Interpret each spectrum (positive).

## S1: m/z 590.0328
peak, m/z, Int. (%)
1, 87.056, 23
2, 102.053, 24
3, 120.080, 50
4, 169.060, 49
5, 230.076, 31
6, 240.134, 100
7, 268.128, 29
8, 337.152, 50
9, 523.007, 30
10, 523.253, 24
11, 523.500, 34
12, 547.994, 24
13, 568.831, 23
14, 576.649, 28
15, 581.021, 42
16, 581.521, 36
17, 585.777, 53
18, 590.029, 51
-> Small ions: 102.053 C4H8NO2+, 87.056 C3H7N2O+. RT 149 s.

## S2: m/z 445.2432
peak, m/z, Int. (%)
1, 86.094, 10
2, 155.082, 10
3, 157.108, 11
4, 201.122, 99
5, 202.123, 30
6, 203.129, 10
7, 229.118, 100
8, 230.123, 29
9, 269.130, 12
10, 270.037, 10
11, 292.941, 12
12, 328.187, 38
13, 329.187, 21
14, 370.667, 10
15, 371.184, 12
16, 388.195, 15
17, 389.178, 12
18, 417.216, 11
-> Neutral losses: C4H8 to 389.178. Small ions: 86.094 C5H12N+. RT 151 s.

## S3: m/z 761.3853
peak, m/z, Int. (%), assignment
1, 269.131, 9, 
2, 280.126, 6, 
3, 358.857, 5, 
4, 417.190, 6, 
5, 434.100, 5, C22H16N3O7+
6, 434.203, 100, 
7, 435.203, 18, 
8, 436.204, 4, 
9, 488.267, 4, 
10, 533.276, 7, 
11, 596.287, 6, 
12, 617.499, 4, 
13, 637.857, 7, 
14, 716.865, 4, 
15, 720.533, 4, 
16, 724.434, 4, 
17, 744.377, 4, 
18, 761.384, 33, precursor
-> Tentative composition C38H54N6NaO9+. RT 165 s.

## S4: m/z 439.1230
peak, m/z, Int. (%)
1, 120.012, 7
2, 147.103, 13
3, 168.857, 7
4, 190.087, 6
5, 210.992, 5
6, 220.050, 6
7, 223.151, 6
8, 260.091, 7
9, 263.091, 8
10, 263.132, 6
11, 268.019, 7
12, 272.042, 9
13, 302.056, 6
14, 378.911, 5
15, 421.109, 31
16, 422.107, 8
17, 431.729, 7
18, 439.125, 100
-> Ranked ion formulas (unconfirmed): C14H24N4O10P+ 0.16. Neutral losses: H2O to 421.109, C6H8O6 to 263.091. RT 185 s.

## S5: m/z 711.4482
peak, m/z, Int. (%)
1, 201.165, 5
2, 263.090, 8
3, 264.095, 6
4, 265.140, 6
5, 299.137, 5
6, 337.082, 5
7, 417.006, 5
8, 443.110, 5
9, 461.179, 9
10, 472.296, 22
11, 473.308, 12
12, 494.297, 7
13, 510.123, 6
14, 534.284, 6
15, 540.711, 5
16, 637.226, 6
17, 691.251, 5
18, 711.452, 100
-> Ranked ion formulas (unconfirmed): C42H63O9+ 0.09. RT 207 s.

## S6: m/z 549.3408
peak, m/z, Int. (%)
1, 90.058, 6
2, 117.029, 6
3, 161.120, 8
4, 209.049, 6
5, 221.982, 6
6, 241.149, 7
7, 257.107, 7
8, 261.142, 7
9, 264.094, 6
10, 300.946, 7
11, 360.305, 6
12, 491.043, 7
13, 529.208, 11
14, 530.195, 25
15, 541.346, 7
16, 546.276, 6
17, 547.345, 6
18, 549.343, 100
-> Not annotated. RT 238 s.

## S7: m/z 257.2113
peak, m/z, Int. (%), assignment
1, 81.071, 18, C6H9+
2, 83.082, 11, 
3, 97.100, 11, C7H13+
4, 109.099, 18, 
5, 111.115, 15, 
6, 121.102, 8, C9H13+
7, 124.119, 9, 
8, 125.094, 9, 
9, 125.131, 10, C9H17+
10, 129.126, 9, C8H17O+
11, 135.075, 10, 
12, 139.110, 18, C9H15O+
13, 180.090, 9, 
14, 193.197, 10, 
15, 203.175, 9, 
16, 221.190, 8, C15H25O+
17, 239.200, 32, C15H27O2+
18, 257.210, 100, precursor
-> Tentative composition C15H29O3+. RT 252 s.

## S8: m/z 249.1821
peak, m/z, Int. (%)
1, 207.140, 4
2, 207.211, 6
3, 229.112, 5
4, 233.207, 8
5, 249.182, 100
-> Tentative composition C16H25O2+. A better scan would help confirm this. RT 253 s.

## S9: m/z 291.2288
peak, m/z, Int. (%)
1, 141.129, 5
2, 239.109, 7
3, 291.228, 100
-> Tentative composition C17H32NaO2+. This ion alone may not settle the call. RT 291 s.

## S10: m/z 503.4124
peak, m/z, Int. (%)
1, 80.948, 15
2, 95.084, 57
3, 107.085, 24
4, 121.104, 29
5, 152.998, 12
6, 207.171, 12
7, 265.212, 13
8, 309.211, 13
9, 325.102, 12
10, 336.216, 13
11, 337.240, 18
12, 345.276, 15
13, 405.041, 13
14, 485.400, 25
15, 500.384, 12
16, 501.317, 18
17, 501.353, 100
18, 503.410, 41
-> Tentative composition C32H55O4+. A better scan would help confirm this. Some main peaks are unassigned, so the spectrum may be mixed. RT 311 s.

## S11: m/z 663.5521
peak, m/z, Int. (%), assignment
1, 166.104, 2, 
2, 187.009, 3, 
3, 275.699, 2, 
4, 282.041, 3, 
5, 288.693, 3, 
6, 302.172, 2, 
7, 305.248, 13, C20H33O2+
8, 306.246, 9, 
9, 306.842, 2, 
10, 307.844, 2, 
11, 323.265, 2, 
12, 358.198, 2, 
13, 365.197, 3, 
14, 381.296, 100, C23H41O4+
15, 382.301, 26, 
16, 383.305, 3, 
17, 660.412, 2, 
18, 661.754, 3, 
-> Tentative composition C41H75O6+. RT 331 s.

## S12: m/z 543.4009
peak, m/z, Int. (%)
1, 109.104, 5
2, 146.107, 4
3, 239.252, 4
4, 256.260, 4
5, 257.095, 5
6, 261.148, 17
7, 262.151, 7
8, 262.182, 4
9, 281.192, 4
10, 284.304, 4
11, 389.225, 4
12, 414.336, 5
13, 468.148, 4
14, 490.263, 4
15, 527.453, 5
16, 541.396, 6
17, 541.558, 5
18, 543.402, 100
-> Tentative composition C32H56NaO5+. This ion alone may not settle the call. RT 348 s.

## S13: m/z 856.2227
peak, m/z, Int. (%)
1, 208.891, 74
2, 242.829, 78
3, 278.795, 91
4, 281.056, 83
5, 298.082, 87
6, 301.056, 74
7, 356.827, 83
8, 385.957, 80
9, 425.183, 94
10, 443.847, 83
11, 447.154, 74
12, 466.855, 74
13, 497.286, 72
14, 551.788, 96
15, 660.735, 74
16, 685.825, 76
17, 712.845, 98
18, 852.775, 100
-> Tentative composition C42H40NaO18+. The selected precursor is its M+1 isotope peak. RT 410 s.

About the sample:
Organism or sample type: Homo sapiens
Acquired on: maXis
Data set: DrugMetabolism
Repository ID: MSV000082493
